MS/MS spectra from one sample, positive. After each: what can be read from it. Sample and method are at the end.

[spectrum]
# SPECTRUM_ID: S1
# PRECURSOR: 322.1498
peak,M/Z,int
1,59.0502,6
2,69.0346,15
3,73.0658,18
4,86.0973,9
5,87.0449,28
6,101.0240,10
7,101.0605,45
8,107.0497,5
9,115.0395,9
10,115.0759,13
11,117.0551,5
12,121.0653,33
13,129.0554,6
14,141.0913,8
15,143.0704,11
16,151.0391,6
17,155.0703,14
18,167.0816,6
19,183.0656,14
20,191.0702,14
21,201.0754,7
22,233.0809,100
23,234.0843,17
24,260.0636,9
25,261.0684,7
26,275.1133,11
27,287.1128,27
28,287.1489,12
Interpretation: Losses from the precursor: H2O + NH3 to 287.1128. Small ions: 121.0653 C8H9O+, 101.0605 C5H9O2+, 87.0449 C4H7O2+. Retention 259 s.

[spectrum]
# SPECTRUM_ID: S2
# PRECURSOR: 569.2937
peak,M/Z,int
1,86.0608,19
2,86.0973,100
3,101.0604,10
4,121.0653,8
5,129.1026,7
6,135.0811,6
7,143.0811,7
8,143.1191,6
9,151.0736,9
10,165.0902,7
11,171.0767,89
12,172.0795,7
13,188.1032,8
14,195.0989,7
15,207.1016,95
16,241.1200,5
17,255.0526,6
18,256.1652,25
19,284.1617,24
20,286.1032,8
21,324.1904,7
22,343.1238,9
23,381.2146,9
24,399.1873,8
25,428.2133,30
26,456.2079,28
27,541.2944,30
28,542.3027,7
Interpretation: Small ions: 171.0767 C7H11N2O3+, 86.0973 C5H12N+, 86.0608 C4H8NO+. Possible markers: 86.0973 (leucine or isoleucine immonium). Retention 256 s.

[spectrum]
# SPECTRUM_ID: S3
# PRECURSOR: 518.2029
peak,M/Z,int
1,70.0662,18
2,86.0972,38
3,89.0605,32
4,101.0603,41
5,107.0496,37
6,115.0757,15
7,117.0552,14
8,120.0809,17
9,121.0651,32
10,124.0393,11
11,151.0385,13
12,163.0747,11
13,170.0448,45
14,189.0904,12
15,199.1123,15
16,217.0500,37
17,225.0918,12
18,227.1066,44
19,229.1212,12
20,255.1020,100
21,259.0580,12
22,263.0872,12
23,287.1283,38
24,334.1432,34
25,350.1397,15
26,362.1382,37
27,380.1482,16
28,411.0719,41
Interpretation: Tentative formulas, best first: C26H32NO10+ (90% of fragment height). Small ions: 107.0496 C7H7O+, 101.0603 C5H9O2+, 86.0972 C5H12N+. Possible markers: 86.0972 (leucine or isoleucine immonium). Retention 257 s.

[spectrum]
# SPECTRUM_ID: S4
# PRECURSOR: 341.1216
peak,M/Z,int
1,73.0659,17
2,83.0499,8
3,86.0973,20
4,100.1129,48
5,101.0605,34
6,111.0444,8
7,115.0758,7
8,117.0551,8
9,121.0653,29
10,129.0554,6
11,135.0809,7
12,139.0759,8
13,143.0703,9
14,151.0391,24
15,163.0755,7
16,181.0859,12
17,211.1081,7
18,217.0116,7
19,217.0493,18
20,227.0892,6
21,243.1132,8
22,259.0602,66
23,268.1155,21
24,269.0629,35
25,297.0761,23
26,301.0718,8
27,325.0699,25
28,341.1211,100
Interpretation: Small ions: 121.0653 C8H9O+, 101.0605 C5H9O2+, 100.1129 C6H14N+. Retention 260 s.

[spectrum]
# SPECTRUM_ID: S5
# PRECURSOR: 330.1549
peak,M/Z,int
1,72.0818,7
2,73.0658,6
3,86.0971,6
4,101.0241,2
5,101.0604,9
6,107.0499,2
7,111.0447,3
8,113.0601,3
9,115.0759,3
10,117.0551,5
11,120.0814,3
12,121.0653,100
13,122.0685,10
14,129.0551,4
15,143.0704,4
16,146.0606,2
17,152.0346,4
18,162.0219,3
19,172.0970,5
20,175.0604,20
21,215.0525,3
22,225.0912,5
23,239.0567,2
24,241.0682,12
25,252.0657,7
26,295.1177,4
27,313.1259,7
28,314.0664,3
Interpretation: C15H24NO7+; most likely C15H20O7 as [M+NH4]+. No structure assigned. Estimated probability 0.79. Retention 259 s.

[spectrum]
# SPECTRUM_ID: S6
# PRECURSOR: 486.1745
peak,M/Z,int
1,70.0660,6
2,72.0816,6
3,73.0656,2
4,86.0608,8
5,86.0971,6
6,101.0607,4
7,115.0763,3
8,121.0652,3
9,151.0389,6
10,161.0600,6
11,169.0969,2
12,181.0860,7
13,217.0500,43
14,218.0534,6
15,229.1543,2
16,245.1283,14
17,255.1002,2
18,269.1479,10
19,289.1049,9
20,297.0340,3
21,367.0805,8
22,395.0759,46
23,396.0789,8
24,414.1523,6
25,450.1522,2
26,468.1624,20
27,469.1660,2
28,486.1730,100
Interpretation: Small ions: 86.0971 C5H12N+, 86.0608 C4H8NO+, 72.0816 C4H10N+. Retention 256 s.

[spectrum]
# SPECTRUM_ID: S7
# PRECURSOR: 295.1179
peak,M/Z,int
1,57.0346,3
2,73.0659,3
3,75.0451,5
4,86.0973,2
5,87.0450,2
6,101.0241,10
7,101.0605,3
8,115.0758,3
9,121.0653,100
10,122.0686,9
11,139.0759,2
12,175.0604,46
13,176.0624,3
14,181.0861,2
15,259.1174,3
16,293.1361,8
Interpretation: Tentative formulas, best first: C15H19O6+ (79% of fragment height). Top candidate: [M+H]+ of C15H18O6. Small ions: 121.0653 C8H9O+, 101.0241 C4H5O3+. Retention 258 s.

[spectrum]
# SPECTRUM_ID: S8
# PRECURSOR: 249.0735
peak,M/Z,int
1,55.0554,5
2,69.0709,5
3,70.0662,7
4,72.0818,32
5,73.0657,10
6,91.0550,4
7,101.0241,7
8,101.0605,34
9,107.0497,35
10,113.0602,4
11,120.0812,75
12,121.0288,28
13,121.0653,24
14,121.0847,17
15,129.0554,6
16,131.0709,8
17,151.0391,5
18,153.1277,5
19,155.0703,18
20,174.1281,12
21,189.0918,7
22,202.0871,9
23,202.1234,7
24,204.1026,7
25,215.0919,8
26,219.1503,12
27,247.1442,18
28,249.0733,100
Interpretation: Small ions: 121.0653 C8H9O+, 107.0497 C7H7O+, 101.0605 C5H9O2+. Retention 259 s.

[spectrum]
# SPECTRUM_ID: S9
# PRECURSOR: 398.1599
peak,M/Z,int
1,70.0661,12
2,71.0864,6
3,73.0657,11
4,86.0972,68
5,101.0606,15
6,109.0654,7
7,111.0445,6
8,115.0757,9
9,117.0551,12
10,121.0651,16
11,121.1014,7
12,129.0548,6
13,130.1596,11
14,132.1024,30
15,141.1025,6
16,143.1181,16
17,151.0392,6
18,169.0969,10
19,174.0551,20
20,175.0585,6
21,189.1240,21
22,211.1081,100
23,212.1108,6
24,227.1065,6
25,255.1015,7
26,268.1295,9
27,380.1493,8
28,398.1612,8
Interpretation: Tentative composition C22H24NO6+. Another ion of the same compound would help confirm this. Estimated probability 0.58. Retention 257 s.

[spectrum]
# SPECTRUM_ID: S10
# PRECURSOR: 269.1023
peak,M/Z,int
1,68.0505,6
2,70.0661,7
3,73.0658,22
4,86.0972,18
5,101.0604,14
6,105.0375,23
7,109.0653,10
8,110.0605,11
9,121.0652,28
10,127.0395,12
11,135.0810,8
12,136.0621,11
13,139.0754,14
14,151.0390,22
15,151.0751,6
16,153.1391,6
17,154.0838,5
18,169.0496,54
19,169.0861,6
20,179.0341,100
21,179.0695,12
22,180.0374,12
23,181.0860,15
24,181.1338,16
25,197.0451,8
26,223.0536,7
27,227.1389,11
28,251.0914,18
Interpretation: Small ions: 121.0652 C8H9O+, 86.0972 C5H12N+, 73.0658 C4H9O+. Possible markers: 86.0972 (leucine or isoleucine immonium). Retention 256 s.

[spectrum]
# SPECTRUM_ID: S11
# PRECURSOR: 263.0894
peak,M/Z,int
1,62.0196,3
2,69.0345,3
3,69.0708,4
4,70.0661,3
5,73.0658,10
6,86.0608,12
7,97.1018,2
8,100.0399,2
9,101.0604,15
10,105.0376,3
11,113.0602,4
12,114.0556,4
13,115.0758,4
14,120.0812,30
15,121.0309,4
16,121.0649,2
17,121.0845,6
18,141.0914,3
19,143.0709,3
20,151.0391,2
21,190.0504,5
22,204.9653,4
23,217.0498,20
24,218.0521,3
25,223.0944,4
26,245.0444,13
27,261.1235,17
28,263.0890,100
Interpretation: Small ions: 120.0812 C8H10N+, 101.0604 C5H9O2+, 86.0608 C4H8NO+. Possible markers: 120.0812 (phenylalanine immonium). Retention 256 s.

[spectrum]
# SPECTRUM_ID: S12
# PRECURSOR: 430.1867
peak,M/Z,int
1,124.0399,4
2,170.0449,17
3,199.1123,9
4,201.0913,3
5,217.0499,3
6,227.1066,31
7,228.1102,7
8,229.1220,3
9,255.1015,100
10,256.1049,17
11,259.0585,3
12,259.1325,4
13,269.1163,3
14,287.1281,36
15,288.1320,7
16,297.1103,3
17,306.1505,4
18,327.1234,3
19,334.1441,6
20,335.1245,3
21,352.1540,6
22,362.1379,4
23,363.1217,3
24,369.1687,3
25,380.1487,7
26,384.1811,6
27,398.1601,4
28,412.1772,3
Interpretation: C23H28NO7+; most likely C23H27NO7 as [M+H]+. No structure assigned. Estimated probability 0.82. Retention 260 s.

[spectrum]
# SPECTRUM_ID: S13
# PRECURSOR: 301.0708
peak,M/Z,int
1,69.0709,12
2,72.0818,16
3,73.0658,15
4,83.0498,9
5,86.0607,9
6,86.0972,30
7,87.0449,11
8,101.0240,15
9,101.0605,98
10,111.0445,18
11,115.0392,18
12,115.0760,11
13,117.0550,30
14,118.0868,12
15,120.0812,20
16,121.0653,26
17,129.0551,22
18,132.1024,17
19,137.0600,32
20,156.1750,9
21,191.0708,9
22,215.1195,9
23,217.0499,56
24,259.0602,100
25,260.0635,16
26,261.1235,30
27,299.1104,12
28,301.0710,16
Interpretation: Losses from the precursor: C2H2O to 259.0602. Small ions: 117.0550 C5H9O3+, 101.0605 C5H9O2+, 86.0972 C5H12N+. Possible markers: 86.0972 (leucine or isoleucine immonium). Retention 257 s.

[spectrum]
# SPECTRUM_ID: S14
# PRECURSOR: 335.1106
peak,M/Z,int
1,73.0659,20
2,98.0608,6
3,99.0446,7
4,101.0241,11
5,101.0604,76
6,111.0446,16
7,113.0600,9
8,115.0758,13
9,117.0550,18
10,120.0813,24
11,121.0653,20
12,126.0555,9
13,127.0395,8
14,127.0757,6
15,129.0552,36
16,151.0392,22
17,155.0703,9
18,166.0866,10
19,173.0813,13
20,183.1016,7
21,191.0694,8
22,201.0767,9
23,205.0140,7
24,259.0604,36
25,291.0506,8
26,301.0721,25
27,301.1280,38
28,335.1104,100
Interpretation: Small ions: 129.0552 C6H9O3+, 120.0813 C8H10N+, 101.0604 C5H9O2+. Possible markers: 120.0813 (phenylalanine immonium). Retention 260 s.

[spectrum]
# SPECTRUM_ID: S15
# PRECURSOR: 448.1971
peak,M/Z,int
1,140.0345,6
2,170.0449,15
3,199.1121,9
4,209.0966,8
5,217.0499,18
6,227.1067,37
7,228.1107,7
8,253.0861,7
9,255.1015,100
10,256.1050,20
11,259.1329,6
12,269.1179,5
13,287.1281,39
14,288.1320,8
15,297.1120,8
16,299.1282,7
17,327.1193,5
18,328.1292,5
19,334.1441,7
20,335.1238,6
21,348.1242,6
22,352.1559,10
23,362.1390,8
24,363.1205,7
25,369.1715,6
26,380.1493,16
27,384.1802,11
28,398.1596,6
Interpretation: Tentative composition C23H30NO8+. Another ion of the same compound would help confirm this. Estimated probability 0.73. Retention 259 s.

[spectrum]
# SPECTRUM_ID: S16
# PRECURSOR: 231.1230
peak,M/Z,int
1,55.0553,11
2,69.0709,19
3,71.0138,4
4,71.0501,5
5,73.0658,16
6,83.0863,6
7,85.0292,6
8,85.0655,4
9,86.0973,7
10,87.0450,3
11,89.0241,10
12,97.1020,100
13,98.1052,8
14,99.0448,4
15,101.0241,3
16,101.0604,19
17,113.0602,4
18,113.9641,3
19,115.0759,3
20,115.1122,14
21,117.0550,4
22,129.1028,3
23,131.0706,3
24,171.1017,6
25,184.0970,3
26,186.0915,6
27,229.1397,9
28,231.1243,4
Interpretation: Tentative composition C11H19O5+. This scan alone may not settle the call. Estimated probability 0.77. Retention 260 s.

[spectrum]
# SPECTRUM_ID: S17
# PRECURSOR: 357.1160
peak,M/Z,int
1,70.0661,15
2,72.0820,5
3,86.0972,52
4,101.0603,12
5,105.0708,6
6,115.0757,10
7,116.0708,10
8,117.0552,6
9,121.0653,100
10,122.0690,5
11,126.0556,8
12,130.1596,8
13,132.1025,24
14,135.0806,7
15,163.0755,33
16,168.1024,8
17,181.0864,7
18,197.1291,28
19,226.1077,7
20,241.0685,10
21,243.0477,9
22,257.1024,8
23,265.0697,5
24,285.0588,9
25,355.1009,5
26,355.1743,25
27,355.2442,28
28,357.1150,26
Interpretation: Small ions: 132.1025 C6H14NO2+, 121.0653 C8H9O+, 86.0972 C5H12N+. Possible markers: 86.0972 (leucine or isoleucine immonium). Retention 259 s.

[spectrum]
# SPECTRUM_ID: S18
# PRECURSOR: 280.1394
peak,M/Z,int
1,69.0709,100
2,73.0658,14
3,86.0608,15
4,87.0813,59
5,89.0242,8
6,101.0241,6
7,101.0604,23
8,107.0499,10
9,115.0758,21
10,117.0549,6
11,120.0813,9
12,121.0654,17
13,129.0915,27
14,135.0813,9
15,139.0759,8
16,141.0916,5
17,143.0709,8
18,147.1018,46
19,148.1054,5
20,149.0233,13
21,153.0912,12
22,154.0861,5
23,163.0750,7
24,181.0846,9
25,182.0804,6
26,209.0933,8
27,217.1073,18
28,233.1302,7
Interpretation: Small ions: 129.0915 C7H13O2+, 101.0604 C5H9O2+, 87.0813 C5H11O+. Retention 259 s.

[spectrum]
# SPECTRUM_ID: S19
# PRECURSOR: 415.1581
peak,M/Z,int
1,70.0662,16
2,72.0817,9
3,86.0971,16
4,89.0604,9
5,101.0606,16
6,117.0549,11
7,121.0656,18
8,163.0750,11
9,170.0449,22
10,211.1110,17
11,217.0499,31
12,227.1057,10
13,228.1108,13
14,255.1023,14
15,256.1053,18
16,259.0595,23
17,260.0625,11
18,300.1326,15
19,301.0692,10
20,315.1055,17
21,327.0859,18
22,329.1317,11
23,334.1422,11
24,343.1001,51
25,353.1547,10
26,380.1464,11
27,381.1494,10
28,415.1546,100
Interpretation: Small ions: 121.0656 C8H9O+, 101.0606 C5H9O2+, 86.0971 C5H12N+. Possible markers: 86.0971 (leucine or isoleucine immonium). Retention 258 s.

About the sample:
Source: Fusarium fujikuroi
Mass spectrometer: Q Exactive
Treatment: unconditioned medium control
Medium: low-nitrogen ICI medium (6 mM NH4NO3)
Material: culture extract
Title: Fusarium
MassIVE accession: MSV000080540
